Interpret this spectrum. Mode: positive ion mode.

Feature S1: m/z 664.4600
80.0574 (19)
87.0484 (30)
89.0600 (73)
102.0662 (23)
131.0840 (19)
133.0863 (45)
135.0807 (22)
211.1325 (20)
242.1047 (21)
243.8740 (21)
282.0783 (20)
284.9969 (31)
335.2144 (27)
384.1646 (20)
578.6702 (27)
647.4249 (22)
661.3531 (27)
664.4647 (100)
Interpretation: By mass alone: 135.0807 C9H11O+, 133.0863 C6H13O3+, 89.0600 C4H9O2+. Eluted at 7.2 min.

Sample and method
Instrument: maXis 4G
Sample: run type: blank
Study: Nobel twin study blood plasma
